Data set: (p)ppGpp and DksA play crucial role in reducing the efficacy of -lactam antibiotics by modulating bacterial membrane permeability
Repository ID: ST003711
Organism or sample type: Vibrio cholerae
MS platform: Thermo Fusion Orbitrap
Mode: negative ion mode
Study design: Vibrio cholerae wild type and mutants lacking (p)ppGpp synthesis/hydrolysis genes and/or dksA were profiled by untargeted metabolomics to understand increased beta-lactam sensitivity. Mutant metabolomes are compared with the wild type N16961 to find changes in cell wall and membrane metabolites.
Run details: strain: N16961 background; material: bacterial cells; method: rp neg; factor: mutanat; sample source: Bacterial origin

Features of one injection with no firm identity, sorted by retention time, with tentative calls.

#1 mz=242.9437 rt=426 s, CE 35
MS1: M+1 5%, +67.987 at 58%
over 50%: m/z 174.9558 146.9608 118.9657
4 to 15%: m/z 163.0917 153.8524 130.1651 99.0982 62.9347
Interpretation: Reads as inorganic or metal-containing ion.

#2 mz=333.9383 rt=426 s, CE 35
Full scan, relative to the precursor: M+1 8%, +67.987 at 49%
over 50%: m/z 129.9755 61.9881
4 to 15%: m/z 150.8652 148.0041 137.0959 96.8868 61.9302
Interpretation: Reads as salt cluster ion (C4NO7F6Na2-). This scan alone may not settle the call.

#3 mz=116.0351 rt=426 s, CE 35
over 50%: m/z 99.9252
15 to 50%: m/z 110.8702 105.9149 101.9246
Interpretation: Composition C4H6NO3-; not identified further. This scan alone may not settle the call. Some main peaks are unassigned, so the spectrum may be mixed. The spectrum may be mixed.

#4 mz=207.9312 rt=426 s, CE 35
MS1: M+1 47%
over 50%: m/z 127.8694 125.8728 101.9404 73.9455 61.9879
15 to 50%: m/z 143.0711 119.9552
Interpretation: Reads as inorganic or metal-containing ion.

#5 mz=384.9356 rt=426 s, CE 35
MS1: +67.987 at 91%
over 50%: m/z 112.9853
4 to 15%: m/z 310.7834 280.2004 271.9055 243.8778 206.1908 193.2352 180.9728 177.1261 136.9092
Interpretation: Reads as salt cluster ion (C6O6F9Na2-).

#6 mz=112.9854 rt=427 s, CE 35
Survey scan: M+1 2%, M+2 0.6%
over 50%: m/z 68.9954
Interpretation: Tentatively Trifluoroacetic acid, O=C(O)C(F)(F)F (C2HF3O2, [M-H]-).
Peak assignments: 68.9954: CF3- (loss of CO2)
Ranked candidates for C2HF3O2 [M-H]-: Trifluoroacetic acid, O=C(O)C(F)(F)F: 0.65; none of these: 0.35

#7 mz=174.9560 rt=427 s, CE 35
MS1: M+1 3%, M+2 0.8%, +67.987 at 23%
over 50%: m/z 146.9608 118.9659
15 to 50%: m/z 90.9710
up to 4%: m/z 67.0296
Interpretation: Reads as calcium adduct ion (CaC3H3O6-).

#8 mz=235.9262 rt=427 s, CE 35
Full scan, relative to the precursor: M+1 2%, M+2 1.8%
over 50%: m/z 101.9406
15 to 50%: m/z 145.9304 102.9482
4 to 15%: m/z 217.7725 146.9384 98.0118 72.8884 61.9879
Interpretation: Reads as inorganic or metal-containing ion.

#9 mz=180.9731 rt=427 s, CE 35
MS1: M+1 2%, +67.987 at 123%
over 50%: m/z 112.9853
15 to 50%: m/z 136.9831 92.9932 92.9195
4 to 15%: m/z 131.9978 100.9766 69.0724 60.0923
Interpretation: [M-H+HCOONa]- of C2HF3O2, probably Trifluoroacetic acid, O=C(O)C(F)(F)F. Another ion of the same compound would help confirm this.
Peak assignments: 112.9853: C2F3O2- (loss of CHNaO2); 136.9831: C2HF3NaO2- (loss of CO2)

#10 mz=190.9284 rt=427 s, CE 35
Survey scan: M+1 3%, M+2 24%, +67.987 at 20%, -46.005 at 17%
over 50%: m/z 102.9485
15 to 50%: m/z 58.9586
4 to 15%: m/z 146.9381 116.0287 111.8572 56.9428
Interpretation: Reads as inorganic or metal-containing ion.

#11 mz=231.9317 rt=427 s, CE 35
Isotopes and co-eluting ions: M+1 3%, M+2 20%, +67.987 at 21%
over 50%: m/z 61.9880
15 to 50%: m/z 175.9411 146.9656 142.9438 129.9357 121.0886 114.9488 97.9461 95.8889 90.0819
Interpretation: Reads as inorganic or metal-containing ion.

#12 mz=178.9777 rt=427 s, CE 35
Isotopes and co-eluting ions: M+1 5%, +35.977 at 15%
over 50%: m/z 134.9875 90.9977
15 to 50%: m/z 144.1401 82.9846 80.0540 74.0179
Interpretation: Reads as inorganic or metal-containing ion. This scan alone may not settle the call.

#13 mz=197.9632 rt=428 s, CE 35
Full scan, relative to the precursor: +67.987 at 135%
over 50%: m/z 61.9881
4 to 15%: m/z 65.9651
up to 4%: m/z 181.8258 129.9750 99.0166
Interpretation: Reads as salt cluster ion (C2H2NO7Na2-). This scan alone may not settle the call.

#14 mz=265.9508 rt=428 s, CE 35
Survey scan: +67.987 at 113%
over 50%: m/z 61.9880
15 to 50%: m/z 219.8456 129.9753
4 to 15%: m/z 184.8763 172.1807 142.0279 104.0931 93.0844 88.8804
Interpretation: Reads as salt cluster ion (C3H3NO9Na3-).

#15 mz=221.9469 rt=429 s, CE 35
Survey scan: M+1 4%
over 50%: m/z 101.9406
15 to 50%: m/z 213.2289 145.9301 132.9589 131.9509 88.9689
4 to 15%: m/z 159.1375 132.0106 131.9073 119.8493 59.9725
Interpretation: Reads as inorganic or metal-containing ion.
